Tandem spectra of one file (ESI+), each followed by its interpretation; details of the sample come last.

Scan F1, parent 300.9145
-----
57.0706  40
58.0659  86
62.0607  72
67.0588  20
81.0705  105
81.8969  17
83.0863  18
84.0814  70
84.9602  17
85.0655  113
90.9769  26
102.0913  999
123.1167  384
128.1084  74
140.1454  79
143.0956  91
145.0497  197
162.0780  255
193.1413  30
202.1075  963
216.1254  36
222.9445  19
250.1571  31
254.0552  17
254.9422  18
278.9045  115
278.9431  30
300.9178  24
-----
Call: No formula scored well. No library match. RT = 14 s

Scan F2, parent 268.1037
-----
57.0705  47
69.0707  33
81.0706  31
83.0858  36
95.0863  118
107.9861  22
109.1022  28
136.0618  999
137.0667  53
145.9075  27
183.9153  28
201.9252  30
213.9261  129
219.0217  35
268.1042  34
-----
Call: [M+H]+ of C10H13N5O4, probably Adenosine, Nc1ncnc2c1ncn2C1OC(CO)C(O)C1O. Likely class: Purine nucleosides. RT = 20 s.
Ranked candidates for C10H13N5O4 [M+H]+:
Adenosine, Nc1ncnc2c1ncn2C1OC(CO)C(O)C1O (0.78)
other (0.22)
Fragment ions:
57.0705: C4H9+
95.0863: C7H11+
136.0618: C5H6N5+ protonated adenine
268.1042: C10H14N5O4+ (precursor)

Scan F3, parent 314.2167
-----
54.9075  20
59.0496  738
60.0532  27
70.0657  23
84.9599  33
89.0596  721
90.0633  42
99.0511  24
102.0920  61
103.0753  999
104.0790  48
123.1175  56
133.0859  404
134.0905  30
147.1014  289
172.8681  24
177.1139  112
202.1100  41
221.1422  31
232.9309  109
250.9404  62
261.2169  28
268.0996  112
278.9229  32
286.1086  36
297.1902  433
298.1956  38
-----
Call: [M+NH4]+ of C13H28O7, probably hexaethylene glycol monomethyl ether, COCCOCCOCCOCCOCCOCCO. RT = 119 s.
Ranked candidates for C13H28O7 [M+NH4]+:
hexaethylene glycol monomethyl ether, COCCOCCOCCOCCOCCOCCO (0.77)
other (0.23)
Fragment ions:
59.0496: C3H7O+
89.0596: C4H9O2+
103.0753: C5H11O2+ (piece *CCOCCOC)
123.1175: C9H15+
133.0859: C6H13O3+
147.1014: C7H15O3+ (piece *CCOCCOCCOC)
297.1902: C13H29O7+ (loss of NH3)

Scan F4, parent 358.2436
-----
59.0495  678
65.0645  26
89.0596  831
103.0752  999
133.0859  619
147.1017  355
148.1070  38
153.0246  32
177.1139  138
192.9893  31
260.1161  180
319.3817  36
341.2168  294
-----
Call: [M+NH4]+ of C15H32O8, probably COCCOCCOCCOCCOCCOCCOCCO. Likely class: Organooxygen compounds. RT = 129 s.
Ranked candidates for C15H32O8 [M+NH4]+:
COCCOCCOCCOCCOCCOCCOCCO (0.79)
other (0.21)
Fragment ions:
59.0495: C3H7O+
89.0596: C4H9O2+
103.0752: C5H11O2+ (piece *CCOCCOC)
133.0859: C6H13O3+
147.1017: C7H15O3+ (piece *CCOCCOCCOC)
177.1139: C11H15NO+•
341.2168: C15H33O8+ (loss of NH3)

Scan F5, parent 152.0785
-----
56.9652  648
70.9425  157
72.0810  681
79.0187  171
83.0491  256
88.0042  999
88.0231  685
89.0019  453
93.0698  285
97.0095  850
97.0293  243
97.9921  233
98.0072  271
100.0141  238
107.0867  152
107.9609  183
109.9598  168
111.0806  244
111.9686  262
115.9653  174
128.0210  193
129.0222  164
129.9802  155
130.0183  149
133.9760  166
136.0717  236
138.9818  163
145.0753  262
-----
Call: No formula scored well. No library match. RT = 169 s

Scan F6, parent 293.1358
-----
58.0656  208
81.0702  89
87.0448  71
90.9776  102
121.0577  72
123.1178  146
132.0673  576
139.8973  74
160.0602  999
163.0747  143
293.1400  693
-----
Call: No formula scored well. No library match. RT = 183 s

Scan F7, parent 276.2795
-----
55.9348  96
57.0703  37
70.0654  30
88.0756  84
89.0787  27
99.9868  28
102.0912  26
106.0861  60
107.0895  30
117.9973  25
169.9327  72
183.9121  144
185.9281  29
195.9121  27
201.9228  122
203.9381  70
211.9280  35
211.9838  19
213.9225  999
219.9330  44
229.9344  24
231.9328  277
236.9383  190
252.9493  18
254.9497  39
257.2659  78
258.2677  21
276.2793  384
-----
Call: No formula scored well. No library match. RT = 248 s

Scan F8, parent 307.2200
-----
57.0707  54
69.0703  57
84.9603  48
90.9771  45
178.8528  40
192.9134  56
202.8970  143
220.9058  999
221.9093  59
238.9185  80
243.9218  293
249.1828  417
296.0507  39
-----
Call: No formula scored well. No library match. RT = 283 s

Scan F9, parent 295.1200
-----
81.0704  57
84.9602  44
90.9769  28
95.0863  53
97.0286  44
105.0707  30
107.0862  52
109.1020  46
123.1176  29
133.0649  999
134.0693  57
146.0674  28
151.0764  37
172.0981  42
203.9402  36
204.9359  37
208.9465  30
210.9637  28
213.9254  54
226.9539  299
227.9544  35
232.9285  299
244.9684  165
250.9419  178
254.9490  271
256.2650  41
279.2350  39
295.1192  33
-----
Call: No formula scored well. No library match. RT = 287 s

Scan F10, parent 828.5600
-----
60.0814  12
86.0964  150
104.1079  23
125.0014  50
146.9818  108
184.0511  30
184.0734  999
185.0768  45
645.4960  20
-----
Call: Likely the lipid PC 40:9 (C48H78NO8P, [M+H]+). RT = 301 s.
Fragment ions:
86.0964: C5H12N+
184.0734: C5H15NO4P+

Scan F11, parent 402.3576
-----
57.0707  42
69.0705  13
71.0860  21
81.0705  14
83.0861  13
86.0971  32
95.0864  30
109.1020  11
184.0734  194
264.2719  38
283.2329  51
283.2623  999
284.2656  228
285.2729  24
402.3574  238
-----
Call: C23H48NO4+; most likely C23H48NO4 as [M]+. No structure assigned. RT = 306 s.
Ranked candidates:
2-hexadecanoyloxyethyl-bis(2-hydroxyethyl)-methylazanium, CCCCCCCCCCCCCCCC(=O)OCC[N+](C)(CCO)CCO as [M]+ (0.53)
2-[2-[2-(methylamino)ethoxy]ethoxy]ethyl hexadecanoate, CCCCCCCCCCCCCCCC(=O)OCCOCCOCCNC as [M+H]+ (0.05)
other (0.42)
Fragment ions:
57.0707: C4H9+
283.2623: C18H35O2+
402.3574: C23H48NO4+ (precursor)

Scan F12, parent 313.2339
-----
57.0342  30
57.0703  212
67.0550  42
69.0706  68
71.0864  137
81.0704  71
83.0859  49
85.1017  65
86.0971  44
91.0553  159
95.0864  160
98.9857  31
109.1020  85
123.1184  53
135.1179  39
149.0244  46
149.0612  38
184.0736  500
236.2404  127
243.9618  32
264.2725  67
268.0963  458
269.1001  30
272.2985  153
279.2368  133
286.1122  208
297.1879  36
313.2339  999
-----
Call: No formula scored well. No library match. RT = 311 s

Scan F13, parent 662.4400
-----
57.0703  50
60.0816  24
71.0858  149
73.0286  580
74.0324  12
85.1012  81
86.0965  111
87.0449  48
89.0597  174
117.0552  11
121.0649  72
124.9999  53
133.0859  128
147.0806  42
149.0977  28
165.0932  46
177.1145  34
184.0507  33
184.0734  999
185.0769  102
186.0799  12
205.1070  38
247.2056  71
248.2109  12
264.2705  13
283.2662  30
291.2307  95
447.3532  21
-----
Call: No formula scored well. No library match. RT = 328 s

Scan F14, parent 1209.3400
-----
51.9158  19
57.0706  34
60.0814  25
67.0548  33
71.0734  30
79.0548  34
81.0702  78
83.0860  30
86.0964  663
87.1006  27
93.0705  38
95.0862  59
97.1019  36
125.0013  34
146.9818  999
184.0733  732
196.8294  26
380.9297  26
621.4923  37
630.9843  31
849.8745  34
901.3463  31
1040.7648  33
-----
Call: No formula scored well. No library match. RT = 348 s

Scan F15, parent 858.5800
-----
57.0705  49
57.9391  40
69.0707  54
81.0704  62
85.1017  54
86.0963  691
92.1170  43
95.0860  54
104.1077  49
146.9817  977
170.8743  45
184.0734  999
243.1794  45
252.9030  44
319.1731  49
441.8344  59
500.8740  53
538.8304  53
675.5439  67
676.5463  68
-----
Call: No formula scored well. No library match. RT = 364 s

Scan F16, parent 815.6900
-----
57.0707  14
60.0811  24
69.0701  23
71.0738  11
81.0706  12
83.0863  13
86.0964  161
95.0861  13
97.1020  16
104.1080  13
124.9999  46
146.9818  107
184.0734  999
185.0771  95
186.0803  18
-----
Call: Lipid SM 42:2;O2 (C47H93N2O6P, [M+H]+); chains and positions are not fixed. The selected precursor is its M+2 isotope peak. RT = 402 s

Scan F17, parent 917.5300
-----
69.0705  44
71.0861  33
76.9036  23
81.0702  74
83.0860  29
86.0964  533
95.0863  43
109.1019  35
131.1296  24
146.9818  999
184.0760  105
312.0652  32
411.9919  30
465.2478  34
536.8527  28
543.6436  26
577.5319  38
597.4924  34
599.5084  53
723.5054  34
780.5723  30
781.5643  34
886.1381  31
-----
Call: No formula scored well. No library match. RT = 407 s

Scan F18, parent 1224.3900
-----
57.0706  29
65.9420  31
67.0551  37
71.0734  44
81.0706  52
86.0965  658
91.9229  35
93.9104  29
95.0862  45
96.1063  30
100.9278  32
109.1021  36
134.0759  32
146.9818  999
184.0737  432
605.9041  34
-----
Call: No formula scored well. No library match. RT = 410 s

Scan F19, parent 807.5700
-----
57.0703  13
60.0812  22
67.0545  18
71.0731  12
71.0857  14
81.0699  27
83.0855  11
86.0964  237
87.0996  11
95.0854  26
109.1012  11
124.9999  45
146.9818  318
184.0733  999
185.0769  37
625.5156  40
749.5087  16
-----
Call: Tentative composition C44H82NNaO8P+. Likely class: Glycerophospholipids. The selected precursor is its M+1 isotope peak. RT = 419 s

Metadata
Mass spectrometer: Q Exactive
Run type: blank
Method: C18 RP-UHPLC, positive mode, Q Exactive
Title: ONR HumanStudy
